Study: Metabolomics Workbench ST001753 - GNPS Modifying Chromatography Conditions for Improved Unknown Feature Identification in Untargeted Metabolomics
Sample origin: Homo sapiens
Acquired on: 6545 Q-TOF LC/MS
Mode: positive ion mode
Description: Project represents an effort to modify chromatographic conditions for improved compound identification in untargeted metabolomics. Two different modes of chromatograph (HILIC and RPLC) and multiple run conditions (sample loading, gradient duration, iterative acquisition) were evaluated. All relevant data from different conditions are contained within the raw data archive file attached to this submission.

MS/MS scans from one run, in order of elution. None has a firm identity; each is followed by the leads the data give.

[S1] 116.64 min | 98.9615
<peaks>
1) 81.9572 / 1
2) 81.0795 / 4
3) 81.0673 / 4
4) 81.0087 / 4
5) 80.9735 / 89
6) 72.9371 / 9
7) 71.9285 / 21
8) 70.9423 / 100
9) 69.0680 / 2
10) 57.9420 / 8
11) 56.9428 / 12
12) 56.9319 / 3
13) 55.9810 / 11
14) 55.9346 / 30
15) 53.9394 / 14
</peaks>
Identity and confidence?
Reads as inorganic or metal-containing ion.

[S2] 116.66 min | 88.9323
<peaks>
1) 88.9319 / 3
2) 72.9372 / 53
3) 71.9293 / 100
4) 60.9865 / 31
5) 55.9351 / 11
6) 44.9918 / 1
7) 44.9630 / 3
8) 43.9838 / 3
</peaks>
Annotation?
Reads as inorganic or metal-containing ion.

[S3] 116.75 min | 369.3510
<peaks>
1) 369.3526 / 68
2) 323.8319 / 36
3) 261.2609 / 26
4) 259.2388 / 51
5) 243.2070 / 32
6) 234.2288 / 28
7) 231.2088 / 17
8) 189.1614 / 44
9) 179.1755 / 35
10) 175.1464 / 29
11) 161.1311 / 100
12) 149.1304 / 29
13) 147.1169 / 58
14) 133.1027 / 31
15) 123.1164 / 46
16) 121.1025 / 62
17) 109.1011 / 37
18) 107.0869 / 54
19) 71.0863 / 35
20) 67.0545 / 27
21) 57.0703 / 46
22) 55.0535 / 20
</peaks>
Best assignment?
The ion is C27H45+.

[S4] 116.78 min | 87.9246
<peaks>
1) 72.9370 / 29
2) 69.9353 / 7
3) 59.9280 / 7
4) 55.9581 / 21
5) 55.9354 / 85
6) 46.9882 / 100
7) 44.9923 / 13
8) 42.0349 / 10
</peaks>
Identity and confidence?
Reads as inorganic or metal-containing ion.

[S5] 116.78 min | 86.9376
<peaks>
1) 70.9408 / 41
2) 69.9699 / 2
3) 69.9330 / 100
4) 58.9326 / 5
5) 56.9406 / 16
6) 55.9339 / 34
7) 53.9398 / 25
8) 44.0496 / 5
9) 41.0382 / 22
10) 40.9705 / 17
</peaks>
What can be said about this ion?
Unassigned.

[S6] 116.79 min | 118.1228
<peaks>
1) 118.1226 / 35 "C6H16NO+ (precursor)"
2) 100.1122 / 43 "C6H14N+ (loss of H2O)"
3) 86.0595 / 3
4) 76.9317 / 1
5) 74.0970 / 28 "C4H12N+ (loss of C2H4O)"
6) 73.9905 / 1
7) 73.9378 / 5
8) 72.9372 / 47
9) 72.0813 / 68 "C4H10N+ (loss of C2H6O)"
10) 71.9293 / 9
11) 70.0645 / 4 "C4H8N+ (loss of C2H8O)"
12) 68.9411 / 2
13) 67.9348 / 2
14) 59.0736 / 100
15) 58.0657 / 72 "C3H8N+ (loss of C3H8O)"
16) 57.0586 / 2
17) 55.9348 / 6
18) 46.0654 / 14 "C2H8N+ (loss of C4H8O)"
19) 45.0341 / 49 "C2H5O+ (loss of C4H11N)"
20) 44.0502 / 82 "C2H6N+ (loss of C4H10O)"
21) 43.0174 / 1
22) 42.0332 / 1
</peaks>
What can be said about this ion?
Likely N,N-Diethylethanolamine, CCN(CC)CCO (C6H15NO, [M+H]+).
Structure candidates for C6H15NO [M+H]+, most likely first: 0.79 N,N-Diethylethanolamine, CCN(CC)CCO | 0.21 none of these

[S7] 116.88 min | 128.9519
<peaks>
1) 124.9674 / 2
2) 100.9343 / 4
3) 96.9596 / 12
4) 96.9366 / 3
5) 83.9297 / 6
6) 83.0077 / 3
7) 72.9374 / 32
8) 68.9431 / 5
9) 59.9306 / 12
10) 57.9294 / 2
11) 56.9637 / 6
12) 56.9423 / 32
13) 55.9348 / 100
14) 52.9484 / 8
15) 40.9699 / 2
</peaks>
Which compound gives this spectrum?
Reads as inorganic or metal-containing ion.

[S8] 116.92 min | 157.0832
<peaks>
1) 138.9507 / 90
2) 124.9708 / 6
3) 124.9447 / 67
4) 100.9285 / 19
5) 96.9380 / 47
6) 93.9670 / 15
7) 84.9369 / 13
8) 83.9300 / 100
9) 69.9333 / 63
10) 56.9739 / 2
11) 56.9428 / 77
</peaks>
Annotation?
Reads as inorganic or metal-containing ion. A better scan would help confirm this.

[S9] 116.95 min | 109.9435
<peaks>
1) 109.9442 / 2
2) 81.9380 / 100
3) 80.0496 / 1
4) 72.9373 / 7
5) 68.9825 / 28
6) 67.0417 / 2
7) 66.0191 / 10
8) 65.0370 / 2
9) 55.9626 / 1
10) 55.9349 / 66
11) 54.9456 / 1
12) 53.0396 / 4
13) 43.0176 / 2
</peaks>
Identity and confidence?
Reads as inorganic or metal-containing ion.

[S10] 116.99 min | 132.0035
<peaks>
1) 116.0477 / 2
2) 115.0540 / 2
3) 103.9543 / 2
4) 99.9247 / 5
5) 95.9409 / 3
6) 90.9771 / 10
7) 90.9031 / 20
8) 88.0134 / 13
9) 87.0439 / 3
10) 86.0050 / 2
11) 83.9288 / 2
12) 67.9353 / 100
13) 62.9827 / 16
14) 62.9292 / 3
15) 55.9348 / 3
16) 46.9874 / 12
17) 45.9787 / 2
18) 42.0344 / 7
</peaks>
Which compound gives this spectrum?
Reads as inorganic or metal-containing ion.

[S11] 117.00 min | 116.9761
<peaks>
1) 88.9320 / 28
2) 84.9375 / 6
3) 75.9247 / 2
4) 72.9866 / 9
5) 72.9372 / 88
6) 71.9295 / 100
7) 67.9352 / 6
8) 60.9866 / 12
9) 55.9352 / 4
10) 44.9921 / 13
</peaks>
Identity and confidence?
Reads as inorganic or metal-containing ion.

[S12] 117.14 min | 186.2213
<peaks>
1) 186.2215 / 100 "C12H28N+ (precursor)"
2) 141.8588 / 4
3) 140.9137 / 1
4) 130.1594 / 69 "C8H20N+ (loss of C4H8)"
5) 128.1456 / 9
6) 110.9042 / 2
7) 97.9678 / 7
8) 84.9595 / 2
9) 74.0969 / 6 "C4H12N+"
10) 72.0789 / 6
11) 67.9467 / 4
12) 67.9345 / 2
13) 57.0703 / 70 "C4H9+"
14) 56.9663 / 6
15) 44.0509 / 11
16) 41.0384 / 12 "C3H5+"
</peaks>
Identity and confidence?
The ion is C12H28N+. A better scan would help confirm this.

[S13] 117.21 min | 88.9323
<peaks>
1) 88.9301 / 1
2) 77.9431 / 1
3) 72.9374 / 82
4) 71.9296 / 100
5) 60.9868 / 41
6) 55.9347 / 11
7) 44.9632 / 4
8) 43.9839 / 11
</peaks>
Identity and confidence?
Reads as inorganic or metal-containing ion.

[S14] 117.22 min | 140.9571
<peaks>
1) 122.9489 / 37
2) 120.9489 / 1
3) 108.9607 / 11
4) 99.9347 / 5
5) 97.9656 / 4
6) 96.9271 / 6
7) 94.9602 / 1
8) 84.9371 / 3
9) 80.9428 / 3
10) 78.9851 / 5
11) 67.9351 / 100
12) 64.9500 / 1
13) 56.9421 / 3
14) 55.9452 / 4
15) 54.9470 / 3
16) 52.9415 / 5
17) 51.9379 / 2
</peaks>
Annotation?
Reads as inorganic or metal-containing ion.

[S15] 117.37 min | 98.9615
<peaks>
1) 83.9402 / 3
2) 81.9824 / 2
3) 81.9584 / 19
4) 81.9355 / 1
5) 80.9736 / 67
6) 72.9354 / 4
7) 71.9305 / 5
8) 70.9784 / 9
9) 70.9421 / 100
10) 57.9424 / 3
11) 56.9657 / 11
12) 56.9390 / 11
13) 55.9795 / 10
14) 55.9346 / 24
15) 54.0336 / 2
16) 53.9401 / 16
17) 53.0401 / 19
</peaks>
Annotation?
Reads as inorganic or metal-containing ion.
